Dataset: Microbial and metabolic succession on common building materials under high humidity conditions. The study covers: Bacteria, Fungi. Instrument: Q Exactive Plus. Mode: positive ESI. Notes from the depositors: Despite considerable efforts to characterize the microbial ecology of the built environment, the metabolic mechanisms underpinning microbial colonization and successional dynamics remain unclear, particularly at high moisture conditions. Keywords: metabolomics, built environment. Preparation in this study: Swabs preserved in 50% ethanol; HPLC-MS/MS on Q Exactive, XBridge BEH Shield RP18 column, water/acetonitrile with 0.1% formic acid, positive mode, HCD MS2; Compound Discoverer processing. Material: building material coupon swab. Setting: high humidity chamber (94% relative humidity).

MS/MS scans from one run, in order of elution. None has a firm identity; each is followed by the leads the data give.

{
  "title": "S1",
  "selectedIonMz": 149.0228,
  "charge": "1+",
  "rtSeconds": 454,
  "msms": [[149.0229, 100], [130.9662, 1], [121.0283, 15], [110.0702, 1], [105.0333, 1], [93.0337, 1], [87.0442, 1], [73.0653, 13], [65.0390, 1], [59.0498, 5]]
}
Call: Composition C8H5O3+; not identified further. May be an in-source fragment.

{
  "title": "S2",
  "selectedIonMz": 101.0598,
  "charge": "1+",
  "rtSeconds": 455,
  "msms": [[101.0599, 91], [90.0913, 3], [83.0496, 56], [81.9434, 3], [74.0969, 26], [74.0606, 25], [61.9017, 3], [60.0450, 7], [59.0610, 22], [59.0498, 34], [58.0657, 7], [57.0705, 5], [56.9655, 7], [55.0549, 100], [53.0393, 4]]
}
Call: [M+H]+ of C5H8O2; probably 5-valerolactone, O=C1CCCCO1 or a near isomer. Confidence 0.73.
Structure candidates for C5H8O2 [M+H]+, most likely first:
- 5-valerolactone, O=C1CCCCO1 (0.24)
- pent-3-enoic acid, CC=CCC(=O)O (0.05)
- Gamma-Valerolactone, CC1CCC(=O)O1 (0.05)
- 3,3-Dimethylacrylic acid, CC(C)=CC(=O)O (0.05)
- something else (0.61)
Fragment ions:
- 55.0549 C4H7+
- 57.0705 C4H9+
- 59.0498 C3H7O+
- 83.0496 C5H7O+
- 101.0599 precursor

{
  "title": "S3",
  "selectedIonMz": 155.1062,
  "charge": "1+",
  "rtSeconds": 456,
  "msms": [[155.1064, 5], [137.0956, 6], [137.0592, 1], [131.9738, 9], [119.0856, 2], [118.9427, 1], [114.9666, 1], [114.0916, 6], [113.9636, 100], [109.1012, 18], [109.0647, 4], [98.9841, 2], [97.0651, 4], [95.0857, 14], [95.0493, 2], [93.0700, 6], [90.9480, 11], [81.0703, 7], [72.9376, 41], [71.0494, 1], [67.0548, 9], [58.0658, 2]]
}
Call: Ion formula probably C9H15O2+. May be an in-source fragment. Some main peaks are unassigned, so the spectrum may be mixed.

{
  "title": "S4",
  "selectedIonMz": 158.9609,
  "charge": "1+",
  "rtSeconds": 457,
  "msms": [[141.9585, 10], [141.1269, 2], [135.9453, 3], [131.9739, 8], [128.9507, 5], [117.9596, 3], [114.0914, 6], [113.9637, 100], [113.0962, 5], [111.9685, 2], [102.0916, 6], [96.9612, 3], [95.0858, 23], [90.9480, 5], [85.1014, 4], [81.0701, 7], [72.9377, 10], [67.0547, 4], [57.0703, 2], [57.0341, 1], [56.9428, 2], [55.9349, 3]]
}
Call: Likely inorganic or metal-containing ion. Confidence 0.80.

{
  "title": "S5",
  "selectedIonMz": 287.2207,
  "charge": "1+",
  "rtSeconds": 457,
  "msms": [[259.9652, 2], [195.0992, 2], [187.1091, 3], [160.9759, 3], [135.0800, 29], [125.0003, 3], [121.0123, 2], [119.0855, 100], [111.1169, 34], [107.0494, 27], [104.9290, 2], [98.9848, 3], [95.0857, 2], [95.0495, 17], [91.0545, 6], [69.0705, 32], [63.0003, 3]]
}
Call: [M+H]+ of C16H30O4, probably 2,2,4-Trimethyl-1,3-pentadienol diisobutyrate, CC(C)C(=O)OCC(C)(C)C(OC(=O)C(C)C)C(C)C. Confidence 0.81.
Structure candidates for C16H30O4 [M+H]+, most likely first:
- 2,2,4-Trimethyl-1,3-pentadienol diisobutyrate, CC(C)C(=O)OCC(C)(C)C(OC(=O)C(C)C)C(C)C (0.81)
- something else (0.19)
Fragment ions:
- 69.0705 C5H9+
- 91.0545 C7H7+
- 95.0495 C6H7O+
- 107.0494 C7H7O+
- 111.1169 C8H15+
- 119.0855 C9H11+
- 135.0800 C9H11O+

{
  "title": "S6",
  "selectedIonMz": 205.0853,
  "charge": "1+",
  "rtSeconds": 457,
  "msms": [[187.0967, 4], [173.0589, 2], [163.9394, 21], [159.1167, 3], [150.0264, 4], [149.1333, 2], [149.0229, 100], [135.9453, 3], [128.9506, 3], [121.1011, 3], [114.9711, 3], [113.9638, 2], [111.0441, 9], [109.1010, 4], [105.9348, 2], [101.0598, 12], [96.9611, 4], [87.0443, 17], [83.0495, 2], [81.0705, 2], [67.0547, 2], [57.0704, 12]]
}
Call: Tentatively Monobutyl phthalate, CCCCOC(=O)c1ccccc1C(=O)O (C12H14O4, [M+H-H2O]+). Confidence 0.63.
Structure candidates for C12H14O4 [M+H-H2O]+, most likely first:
- Monobutyl phthalate, CCCCOC(=O)c1ccccc1C(=O)O (0.63)
- something else (0.37)
Fragment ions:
- 57.0704 C4H9+
- 87.0443 C4H7O2+
- 101.0598 C5H9O2+
- 111.0441 C6H7O2+
- 149.0229 C8H5O3+

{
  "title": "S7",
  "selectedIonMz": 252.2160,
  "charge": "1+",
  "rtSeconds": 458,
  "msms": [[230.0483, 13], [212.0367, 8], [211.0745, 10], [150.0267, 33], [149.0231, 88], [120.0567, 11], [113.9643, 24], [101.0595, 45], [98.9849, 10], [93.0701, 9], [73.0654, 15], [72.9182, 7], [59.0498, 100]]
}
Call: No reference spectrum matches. No formula scored well.

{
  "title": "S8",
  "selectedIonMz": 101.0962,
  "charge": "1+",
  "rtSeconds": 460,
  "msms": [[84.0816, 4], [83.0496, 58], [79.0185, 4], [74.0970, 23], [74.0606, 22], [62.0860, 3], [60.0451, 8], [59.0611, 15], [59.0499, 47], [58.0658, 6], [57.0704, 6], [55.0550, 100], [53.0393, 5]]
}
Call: Likely formula C6H12O ([M+H]+, ion C6H13O+). Confidence 0.73.
Structure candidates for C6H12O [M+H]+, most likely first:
- Methyl isobutyl ketone, CC(=O)CC(C)C (0.46)
- something else (0.54)
Fragment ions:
- 53.0393 C4H5+
- 55.0550 C4H7+
- 57.0704 C4H9+
- 59.0499 C3H7O+

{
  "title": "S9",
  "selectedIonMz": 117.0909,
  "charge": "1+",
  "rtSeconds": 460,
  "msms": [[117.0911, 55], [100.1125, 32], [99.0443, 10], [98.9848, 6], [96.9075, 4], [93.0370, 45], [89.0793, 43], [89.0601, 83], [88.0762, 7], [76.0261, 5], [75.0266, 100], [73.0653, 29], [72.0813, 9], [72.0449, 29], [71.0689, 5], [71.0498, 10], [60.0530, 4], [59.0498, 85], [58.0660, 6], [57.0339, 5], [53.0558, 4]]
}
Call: Composition C6H13O2+; not identified further.

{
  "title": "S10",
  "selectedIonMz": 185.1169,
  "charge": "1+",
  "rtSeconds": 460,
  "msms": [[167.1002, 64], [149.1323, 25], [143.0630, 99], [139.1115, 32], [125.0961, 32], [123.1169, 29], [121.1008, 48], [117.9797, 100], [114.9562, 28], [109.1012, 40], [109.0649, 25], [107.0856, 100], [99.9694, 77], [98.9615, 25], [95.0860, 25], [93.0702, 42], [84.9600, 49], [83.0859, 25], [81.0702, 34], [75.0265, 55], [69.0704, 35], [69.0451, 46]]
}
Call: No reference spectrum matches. No formula scored well. Neutral losses: CH2O2 to 139.1115, C2H4O2 to 125.0961, CH2O2 + H2O to 121.1008. Small ions: 139.1115 C9H15O+, 125.0961 C8H13O+, 123.1169 C9H15+, 121.1008 C9H13+, 109.1012 C8H13+, 109.0649 C7H9O+, 107.0856 C8H11+, 95.0860 C7H11+, 93.0702 C7H9+, 83.0859 C6H11+, 81.0702 C6H9+, 69.0704 C5H9+.

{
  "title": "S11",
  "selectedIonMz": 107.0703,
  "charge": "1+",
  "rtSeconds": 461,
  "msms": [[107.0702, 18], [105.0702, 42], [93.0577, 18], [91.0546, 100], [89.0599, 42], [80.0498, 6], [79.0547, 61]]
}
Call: Composition C4H11O3+; not identified further. Some main peaks are unassigned, so the spectrum may be mixed.

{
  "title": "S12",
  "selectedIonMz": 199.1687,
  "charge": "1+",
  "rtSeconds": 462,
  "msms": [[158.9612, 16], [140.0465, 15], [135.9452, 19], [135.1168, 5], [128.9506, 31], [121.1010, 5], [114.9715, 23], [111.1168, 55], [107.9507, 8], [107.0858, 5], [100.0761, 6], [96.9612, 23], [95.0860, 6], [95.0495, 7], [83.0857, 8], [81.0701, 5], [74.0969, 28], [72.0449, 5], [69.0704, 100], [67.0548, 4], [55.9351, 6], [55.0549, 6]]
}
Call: Likely formula C12H22O2 ([M+H]+, ion C12H23O2+). Confidence 0.86.
Fragment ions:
- 55.0549 C4H7+
- 67.0548 C5H7+
- 69.0704 C5H9+
- 81.0701 C6H9+
- 83.0857 C6H11+
- 95.0495 C6H7O+
- 95.0860 C7H11+
- 107.0858 C8H11+
- 111.1168 C8H15+
- 121.1010 C9H13+
- 135.1168 C10H15+

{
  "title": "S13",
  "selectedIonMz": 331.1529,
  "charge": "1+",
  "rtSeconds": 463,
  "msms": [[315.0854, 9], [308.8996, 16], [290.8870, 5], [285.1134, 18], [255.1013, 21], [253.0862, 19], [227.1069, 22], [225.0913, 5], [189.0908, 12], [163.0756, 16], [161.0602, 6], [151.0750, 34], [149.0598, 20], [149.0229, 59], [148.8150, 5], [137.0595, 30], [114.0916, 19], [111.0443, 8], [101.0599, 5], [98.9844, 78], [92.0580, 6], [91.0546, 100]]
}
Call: Likely formula C19H22O5 ([M+H]+, ion C19H23O5+). Confidence 0.86.
Fragment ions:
- 91.0546 C7H7+
- 101.0599 C5H9O2+
- 111.0443 C6H7O2+
- 137.0595 C8H9O2+
- 149.0229 C8H5O3+
- 149.0598 C9H9O2+
- 151.0750 C9H11O2+
- 161.0602 C10H9O2+
- 163.0756 C10H11O2+
- 189.0908 C12H13O2+
- 225.0913 C15H13O2+
- 227.1069 C15H15O2+
- 253.0862 C16H13O3+
- 255.1013 C16H15O3+

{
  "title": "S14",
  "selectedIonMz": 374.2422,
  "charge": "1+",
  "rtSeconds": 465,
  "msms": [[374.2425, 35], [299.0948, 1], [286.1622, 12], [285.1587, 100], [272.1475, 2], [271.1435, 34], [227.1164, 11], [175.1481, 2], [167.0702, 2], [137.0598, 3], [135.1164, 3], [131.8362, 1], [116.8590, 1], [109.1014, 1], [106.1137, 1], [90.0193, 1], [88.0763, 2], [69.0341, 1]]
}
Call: Ion formula probably C21H32N3O3+. Another ion of the same compound would help confirm this. Confidence 0.64.
Fragment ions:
- 271.1435 C16H19N2O2+
- 285.1587 C17H21N2O2+
- 374.2425 precursor

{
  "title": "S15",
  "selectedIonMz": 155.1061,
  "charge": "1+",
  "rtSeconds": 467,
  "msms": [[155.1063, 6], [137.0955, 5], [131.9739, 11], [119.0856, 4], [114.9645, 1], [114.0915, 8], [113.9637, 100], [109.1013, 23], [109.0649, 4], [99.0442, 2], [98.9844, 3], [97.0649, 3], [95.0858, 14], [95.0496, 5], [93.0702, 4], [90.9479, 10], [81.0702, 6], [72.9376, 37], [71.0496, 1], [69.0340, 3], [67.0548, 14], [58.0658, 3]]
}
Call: Likely formula C9H14O2 ([M+H]+, ion C9H15O2+). Some main peaks are unassigned, so the spectrum may be mixed.

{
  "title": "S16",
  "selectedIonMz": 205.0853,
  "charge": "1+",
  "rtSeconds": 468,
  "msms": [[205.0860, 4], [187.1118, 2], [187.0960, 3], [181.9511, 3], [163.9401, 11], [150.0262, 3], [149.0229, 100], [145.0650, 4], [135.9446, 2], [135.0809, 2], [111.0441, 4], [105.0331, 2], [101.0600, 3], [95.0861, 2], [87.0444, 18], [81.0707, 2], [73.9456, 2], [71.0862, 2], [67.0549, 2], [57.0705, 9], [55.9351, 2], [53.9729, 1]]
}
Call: Tentatively Monobutyl phthalate, CCCCOC(=O)c1ccccc1C(=O)O (C12H14O4, [M+H-H2O]+). Confidence 0.65.
Structure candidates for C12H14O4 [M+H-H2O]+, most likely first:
- Monobutyl phthalate, CCCCOC(=O)c1ccccc1C(=O)O (0.65)
- something else (0.35)
Fragment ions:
- 57.0705 C4H9+
- 87.0444 C4H7O2+
- 145.0650 C10H9O+
- 149.0229 C8H5O3+
- 205.0860 precursor

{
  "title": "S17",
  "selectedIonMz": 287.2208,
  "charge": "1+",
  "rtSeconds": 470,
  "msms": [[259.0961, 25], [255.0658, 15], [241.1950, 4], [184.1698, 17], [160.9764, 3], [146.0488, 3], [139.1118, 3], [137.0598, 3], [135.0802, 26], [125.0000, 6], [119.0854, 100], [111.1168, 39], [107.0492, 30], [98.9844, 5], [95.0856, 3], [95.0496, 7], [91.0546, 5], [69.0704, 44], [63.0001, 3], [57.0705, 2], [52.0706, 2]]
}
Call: [M+H]+ of C16H30O4, probably 2,2,4-Trimethyl-1,3-pentadienol diisobutyrate, CC(C)C(=O)OCC(C)(C)C(OC(=O)C(C)C)C(C)C. Confidence 0.79.
Structure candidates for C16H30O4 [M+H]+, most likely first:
- 2,2,4-Trimethyl-1,3-pentadienol diisobutyrate, CC(C)C(=O)OCC(C)(C)C(OC(=O)C(C)C)C(C)C (0.79)
- something else (0.21)
Fragment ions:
- 69.0704 C5H9+
- 91.0546 C7H7+
- 95.0496 C6H7O+
- 107.0492 C7H7O+
- 111.1168 C8H15+
- 119.0854 C9H11+
- 135.0802 C9H11O+

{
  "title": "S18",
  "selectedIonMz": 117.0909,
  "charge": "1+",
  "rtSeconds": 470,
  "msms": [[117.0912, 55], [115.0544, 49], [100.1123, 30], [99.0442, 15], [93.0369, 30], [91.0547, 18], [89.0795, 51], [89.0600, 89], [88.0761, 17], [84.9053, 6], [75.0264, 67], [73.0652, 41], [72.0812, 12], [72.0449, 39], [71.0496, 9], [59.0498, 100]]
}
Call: Composition C6H13O2+; not identified further.

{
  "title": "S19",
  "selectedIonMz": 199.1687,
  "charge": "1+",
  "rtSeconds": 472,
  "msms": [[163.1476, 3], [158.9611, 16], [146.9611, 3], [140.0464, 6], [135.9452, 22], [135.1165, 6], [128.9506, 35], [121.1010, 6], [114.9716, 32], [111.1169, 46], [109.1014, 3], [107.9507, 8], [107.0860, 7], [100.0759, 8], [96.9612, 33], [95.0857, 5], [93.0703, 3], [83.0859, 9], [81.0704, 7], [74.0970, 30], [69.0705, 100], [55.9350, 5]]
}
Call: Likely formula C12H22O2 ([M+H]+, ion C12H23O2+). Some main peaks are unassigned, so the spectrum may be mixed.

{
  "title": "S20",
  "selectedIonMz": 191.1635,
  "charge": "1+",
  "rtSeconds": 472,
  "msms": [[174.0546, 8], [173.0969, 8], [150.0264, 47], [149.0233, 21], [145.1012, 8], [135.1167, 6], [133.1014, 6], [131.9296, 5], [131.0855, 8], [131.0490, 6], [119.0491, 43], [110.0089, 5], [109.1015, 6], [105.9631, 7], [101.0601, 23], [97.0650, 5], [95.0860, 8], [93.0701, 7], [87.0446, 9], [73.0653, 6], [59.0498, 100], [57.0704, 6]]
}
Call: Ion formula probably C10H23O3+. Confidence 0.52.
Structure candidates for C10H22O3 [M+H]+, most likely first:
- 1-(1-butoxypropan-2-yloxy)propan-2-ol, CCCCOCC(C)OCC(C)O (0.27)
- something else (0.73)
Fragment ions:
- 57.0704 C4H9+
- 59.0498 C3H7O+
- 73.0653 C4H9O+
- 87.0446 C4H7O2+
- 93.0701 C7H9+
- 95.0860 C7H11+
- 97.0650 C6H9O+
- 101.0601 C5H9O2+
- 109.1015 C8H13+

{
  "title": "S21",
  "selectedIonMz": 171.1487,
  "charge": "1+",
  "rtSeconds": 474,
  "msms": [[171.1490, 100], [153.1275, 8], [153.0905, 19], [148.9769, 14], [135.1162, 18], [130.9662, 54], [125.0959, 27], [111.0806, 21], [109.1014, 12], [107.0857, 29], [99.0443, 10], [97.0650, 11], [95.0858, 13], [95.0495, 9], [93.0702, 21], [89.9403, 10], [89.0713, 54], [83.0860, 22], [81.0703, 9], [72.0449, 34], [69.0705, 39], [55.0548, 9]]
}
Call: Composition C9H19N2O+; not identified further. Confidence 0.96.
Fragment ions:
- 55.0548 C4H7+
- 69.0705 C5H9+
- 72.0449 C3H6NO+
- 81.0703 C6H9+
- 83.0860 C6H11+
- 89.0713 C3H9N2O+
- 93.0702 C7H9+
- 95.0858 C7H11+
- 97.0650 C6H9O+
- 107.0857 C8H11+
- 109.1014 C8H13+
- 111.0806 C7H11O+
- 125.0959 C8H13O+
- 171.1490 precursor

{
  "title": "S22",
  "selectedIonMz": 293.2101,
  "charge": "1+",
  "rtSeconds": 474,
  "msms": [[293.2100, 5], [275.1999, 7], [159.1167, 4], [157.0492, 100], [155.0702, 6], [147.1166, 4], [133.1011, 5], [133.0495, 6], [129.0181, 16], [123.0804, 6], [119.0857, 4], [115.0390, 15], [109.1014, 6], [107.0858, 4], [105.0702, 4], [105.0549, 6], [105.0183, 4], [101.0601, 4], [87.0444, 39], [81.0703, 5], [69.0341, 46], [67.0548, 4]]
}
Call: Ion formula probably C18H29O3+. A better scan would help confirm this. Some main peaks are unassigned, so the spectrum may be mixed.
